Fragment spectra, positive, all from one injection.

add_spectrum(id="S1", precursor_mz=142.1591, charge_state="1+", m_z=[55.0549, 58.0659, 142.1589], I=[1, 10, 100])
Main product ions: 58.0659 C3H8N+, 55.0549 C4H7+. Ion formula C9H20N+; adduct and structure open. It comes off at 1935 s.
Ranked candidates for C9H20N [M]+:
- 1,1-dimethyl-2-propylpyrrolidin-1-ium, CCCC1CCC[N+]1(C)C 16%
- 1,1,2,2,3-pentamethylpyrrolidin-1-ium, CC1CC[N+](C)(C)C1(C)C 7%
- 1,1,3,5-tetramethylpiperidin-1-ium, CC1CC(C)C[N+](C)(C)C1 7%
- none of these 70%

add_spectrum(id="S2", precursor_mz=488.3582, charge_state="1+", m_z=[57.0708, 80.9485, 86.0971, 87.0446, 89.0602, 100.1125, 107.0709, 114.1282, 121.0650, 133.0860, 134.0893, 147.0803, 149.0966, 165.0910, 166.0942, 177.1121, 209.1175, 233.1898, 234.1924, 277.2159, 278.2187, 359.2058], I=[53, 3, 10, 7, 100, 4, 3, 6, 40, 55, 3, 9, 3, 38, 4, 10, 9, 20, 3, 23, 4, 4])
Fragments: 233.1898 C16H25O+, 209.1175 C12H17O3+, 165.0910 C10H13O2+, 147.0803 C10H11O+, 121.0650 C8H9O+, 57.0708 C4H9+. [M+NH4]+ of C26H46O7, probably CC(C)(C)CC(C)(C)c1ccc(OCCOCCOCCOCCOCCOCCO)cc1. It comes off at 1780 s.
Ranked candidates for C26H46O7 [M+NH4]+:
- CC(C)(C)CC(C)(C)c1ccc(OCCOCCOCCOCCOCCOCCO)cc1 76%
- none of these 24%

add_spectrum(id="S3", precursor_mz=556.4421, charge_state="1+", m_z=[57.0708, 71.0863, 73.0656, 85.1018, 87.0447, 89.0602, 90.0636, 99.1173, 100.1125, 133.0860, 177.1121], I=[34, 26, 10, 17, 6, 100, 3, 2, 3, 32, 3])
Peaks explained: 133.0860 C6H13O3+, 89.0602 C4H9O2+, 57.0708 C4H9+. Likely Octaethylene glycol monododecyl ether, CCCCCCCCCCCCOCCOCCOCCOCCOCCOCCOCCOCCO or a close isomer (C28H58O9, [M+NH4]+). Likely class: Organooxygen compounds. It comes off at 1713 s.
Ranked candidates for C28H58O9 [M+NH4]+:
- Octaethylene glycol monododecyl ether, CCCCCCCCCCCCOCCOCCOCCOCCOCCOCCOCCOCCO 74%
- none of these 26%

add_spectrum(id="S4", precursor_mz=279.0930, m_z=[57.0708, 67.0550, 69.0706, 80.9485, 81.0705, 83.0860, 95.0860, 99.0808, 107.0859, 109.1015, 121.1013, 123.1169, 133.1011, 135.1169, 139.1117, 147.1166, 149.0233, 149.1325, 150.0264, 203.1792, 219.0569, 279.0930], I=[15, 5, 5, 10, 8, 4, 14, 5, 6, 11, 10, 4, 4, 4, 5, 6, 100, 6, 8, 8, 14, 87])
Ion formula probably C18H16OP+. It comes off at 1503 s.

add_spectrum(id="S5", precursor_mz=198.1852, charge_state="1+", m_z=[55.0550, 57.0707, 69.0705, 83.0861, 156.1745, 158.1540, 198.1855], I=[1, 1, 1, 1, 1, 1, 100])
Mass differences fit C2H2O to 156.1745. Assigned ions: 158.1540 C9H20NO+, 156.1745 C10H22N+, 83.0861 C6H11+, 69.0705 C5H9+, 57.0707 C4H9+, 55.0550 C4H7+. Ion C12H24NO+, likely [M+H]+ of C12H23NO; structure open. It comes off at 1850 s.

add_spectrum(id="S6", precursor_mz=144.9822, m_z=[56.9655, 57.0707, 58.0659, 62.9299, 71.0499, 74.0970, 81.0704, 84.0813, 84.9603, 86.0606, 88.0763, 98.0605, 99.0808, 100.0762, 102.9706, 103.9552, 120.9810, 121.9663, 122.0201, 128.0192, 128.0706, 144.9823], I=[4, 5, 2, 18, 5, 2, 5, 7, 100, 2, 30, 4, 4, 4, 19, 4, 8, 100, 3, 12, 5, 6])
Probably not a sample metabolite as such: iron adduct ion, FeC3H7NO2+. It comes off at 2578 s.

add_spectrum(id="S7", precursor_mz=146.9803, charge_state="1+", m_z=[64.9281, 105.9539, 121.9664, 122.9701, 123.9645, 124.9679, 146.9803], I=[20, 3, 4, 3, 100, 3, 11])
Reads as inorganic or metal-containing ion. It comes off at 2267 s.

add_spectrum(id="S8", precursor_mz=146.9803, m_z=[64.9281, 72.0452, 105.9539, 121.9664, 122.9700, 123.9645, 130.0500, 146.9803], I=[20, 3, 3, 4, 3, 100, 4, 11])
Reads as inorganic or metal-containing ion. It comes off at 1734 s.

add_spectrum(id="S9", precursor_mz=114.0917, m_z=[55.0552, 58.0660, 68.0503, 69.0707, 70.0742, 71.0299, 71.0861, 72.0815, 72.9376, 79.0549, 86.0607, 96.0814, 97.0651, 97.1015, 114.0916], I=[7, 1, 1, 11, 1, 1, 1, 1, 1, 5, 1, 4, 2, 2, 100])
Mass differences fit NH3 to 97.0651, H2O to 96.0814, H2O + NH3 to 79.0549, CH3NO to 69.0707. Peaks explained: 79.0549 C6H7+, 69.0707 C5H9+, 55.0552 C4H7+. Likely Caprolactam, OC1=NCCCCC1 or a close isomer (C6H11NO, [M+H]+). It comes off at 2579 s.
Ranked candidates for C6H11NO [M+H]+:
- Caprolactam, OC1=NCCCCC1 42%
- Cyclohexanone oxime, ON=C1CCCCC1 7%
- none of these 51%

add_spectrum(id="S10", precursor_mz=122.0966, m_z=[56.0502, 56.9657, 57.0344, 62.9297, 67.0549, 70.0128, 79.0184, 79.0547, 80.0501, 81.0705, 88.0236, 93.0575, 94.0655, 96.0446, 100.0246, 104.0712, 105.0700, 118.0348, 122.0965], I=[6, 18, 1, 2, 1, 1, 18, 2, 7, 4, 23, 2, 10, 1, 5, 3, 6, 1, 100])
Mass differences fit NH3 to 105.0700, C2H4 to 94.0655, C3H6 to 80.0501. Ion formula probably C8H12N+. This spectrum alone may not be enough to confirm it. It comes off at 2289 s.

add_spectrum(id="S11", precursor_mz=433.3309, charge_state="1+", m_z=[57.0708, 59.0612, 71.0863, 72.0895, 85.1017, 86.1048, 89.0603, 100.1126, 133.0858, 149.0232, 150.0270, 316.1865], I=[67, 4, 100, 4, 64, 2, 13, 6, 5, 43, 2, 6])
Fragment formulas: 71.0863 C5H11+, 57.0708 C4H9+. Ion C27H45O4+, likely [M+H]+ of C27H44O4; structure open. It comes off at 1891 s.
Ranked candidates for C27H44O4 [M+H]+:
- CC(C)CCCCCCCOC(=O)c1ccccc1C(=O)OCCCCCCC(C)C 14%
- 2-O-decyl 1-O-nonyl benzene-1,2-dicarboxylate, CCCCCCCCCCOC(=O)c1ccccc1C(=O)OCCCCCCCCC 9%
- none of these 77%

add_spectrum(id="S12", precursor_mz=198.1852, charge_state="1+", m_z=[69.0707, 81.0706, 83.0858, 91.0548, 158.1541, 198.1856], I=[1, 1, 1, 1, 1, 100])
Fragments: 158.1541 C9H20NO+, 91.0548 C7H7+, 83.0858 C6H11+, 81.0706 C6H9+, 69.0707 C5H9+. Ion C12H24NO+, likely [M+H]+ of C12H23NO; structure open. It comes off at 1593 s.
Ranked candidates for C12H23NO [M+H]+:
- Azacyclotridecan-2-one, O=C1CCCCCCCCCCCN1 34%
- none of these 66%

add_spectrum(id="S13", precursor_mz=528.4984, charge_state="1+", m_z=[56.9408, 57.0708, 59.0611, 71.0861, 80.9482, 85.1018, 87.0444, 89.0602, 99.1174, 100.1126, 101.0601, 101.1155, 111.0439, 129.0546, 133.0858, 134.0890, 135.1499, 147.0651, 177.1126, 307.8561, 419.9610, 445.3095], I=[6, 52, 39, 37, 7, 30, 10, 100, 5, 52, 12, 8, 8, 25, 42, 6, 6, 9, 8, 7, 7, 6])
Ion formula probably C32H66NO4+. This spectrum alone may not be enough to confirm it. It comes off at 1824 s.

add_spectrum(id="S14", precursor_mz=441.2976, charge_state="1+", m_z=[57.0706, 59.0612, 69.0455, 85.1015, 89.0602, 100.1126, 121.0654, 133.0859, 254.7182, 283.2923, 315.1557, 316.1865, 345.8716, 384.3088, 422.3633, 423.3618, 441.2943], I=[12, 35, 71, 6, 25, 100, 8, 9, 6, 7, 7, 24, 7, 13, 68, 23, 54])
Fragments with one fitting formula: 133.0859 C6H13O3+, 85.1015 C6H13+. It comes off at 1733 s.

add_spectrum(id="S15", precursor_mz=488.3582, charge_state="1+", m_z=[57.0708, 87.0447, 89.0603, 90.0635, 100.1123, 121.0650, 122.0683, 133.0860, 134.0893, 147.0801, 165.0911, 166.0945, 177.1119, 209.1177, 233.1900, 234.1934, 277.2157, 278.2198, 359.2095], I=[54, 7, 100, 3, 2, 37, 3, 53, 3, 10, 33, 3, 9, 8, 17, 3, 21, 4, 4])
Main product ions: 233.1900 C16H25O+, 165.0911 C10H13O2+, 121.0650 C8H9O+, 57.0708 C4H9+. [M+NH4]+ of C26H46O7, probably CC(C)(C)CC(C)(C)c1ccc(OCCOCCOCCOCCOCCOCCO)cc1. Likely class: Benzene and substituted derivatives. It comes off at 1665 s.
Ranked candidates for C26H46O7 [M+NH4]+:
- CC(C)(C)CC(C)(C)c1ccc(OCCOCCOCCOCCOCCOCCO)cc1 77%
- none of these 23%

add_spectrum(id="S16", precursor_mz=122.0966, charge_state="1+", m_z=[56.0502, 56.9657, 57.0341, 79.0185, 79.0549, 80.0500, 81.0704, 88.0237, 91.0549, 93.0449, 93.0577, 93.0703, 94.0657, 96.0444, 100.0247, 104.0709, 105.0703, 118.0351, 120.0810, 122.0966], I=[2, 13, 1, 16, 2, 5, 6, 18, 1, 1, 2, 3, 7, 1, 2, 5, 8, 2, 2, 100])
Mass differences fit NH3 to 105.0703, C2H4 to 94.0657, C3H6 to 80.0500. Ion formula probably C8H12N+. This spectrum alone may not be enough to confirm it. It comes off at 1377 s.

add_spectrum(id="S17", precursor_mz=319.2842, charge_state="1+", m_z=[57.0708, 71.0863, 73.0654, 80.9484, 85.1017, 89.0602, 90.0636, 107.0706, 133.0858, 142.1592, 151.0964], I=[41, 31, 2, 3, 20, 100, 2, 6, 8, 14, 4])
Peaks explained: 71.0863 C5H11+, 57.0708 C4H9+. Likely Triethylene Glycol Monododecyl Ether, CCCCCCCCCCCCOCCOCCOCCO or a close isomer (C18H38O4, [M+H]+). It comes off at 1725 s.
Ranked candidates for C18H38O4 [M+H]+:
- Triethylene Glycol Monododecyl Ether, CCCCCCCCCCCCOCCOCCOCCO 76%
- none of these 24%

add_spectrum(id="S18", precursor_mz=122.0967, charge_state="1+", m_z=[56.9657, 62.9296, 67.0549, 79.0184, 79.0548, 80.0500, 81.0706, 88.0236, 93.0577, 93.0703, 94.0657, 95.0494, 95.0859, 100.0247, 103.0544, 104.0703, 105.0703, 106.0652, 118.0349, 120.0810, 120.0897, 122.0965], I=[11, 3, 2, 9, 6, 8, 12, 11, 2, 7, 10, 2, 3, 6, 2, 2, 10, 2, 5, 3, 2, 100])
Mass differences fit NH3 to 105.0703, HCN to 95.0859, C2H4 to 94.0657, C3H6 to 80.0500. Ion formula probably C8H12N+. This spectrum alone may not be enough to confirm it. It comes off at 2389 s.

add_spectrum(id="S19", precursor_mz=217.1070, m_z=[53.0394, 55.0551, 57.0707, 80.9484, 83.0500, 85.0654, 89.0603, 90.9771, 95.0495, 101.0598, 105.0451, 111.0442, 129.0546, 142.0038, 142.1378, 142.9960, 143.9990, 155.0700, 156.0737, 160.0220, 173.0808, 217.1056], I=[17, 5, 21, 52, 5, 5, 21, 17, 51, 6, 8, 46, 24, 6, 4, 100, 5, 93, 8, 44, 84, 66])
Fragments with one fitting formula: 173.0808 C8H13O4+, 155.0700 C8H11O3+, 129.0546 C6H9O3+, 111.0442 C6H7O2+, 95.0495 C6H7O+. It comes off at 1367 s.

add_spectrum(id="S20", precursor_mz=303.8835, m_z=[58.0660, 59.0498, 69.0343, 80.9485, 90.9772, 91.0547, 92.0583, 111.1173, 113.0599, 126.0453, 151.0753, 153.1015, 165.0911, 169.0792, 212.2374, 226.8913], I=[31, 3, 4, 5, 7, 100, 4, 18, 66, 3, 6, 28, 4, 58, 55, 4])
Fragments with one fitting formula: 91.0547 C7H7+. It comes off at 1370 s.

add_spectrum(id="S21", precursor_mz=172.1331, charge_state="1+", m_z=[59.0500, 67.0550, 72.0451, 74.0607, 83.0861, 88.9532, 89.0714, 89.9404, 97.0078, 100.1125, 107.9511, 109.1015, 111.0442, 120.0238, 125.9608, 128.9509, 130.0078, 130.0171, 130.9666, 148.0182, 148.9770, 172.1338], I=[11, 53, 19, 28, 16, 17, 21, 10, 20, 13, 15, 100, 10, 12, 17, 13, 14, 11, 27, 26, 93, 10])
Ion formula C9H18NO2+; adduct and structure open. It comes off at 2383 s.

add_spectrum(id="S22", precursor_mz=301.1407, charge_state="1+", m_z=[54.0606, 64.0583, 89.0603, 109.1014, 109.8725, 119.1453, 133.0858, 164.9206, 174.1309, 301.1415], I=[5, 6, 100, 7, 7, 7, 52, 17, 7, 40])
[M+Na]+ of C16H22O4; a weak lead is Dibutyl phthalate, CCCCOC(=O)c1ccccc1C(=O)OCCCC or something close to it. Likely class: Benzene and substituted derivatives. Another ion of the same compound would help confirm this. It comes off at 1610 s.

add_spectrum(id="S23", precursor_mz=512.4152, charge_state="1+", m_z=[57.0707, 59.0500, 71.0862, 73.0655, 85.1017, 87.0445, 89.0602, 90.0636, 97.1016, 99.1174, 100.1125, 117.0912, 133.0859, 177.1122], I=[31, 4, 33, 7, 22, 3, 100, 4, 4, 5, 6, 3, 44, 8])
Fragments: 133.0859 C6H13O3+, 89.0602 C4H9O2+, 71.0862 C5H11+. [M+NH4]+ of C26H54O8; a weak lead is Dodecylheptaglycol, CCCCCCCCCCCCOCCOCCOCCOCCOCCOCCOCCO or something close to it. It comes off at 1717 s.
Ranked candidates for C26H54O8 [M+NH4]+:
- Dodecylheptaglycol, CCCCCCCCCCCCOCCOCCOCCOCCOCCOCCOCCO 53%
- none of these 47%

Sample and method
Species named by the depositors: Water
Run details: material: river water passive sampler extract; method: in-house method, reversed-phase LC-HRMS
Keywords: Network
Repository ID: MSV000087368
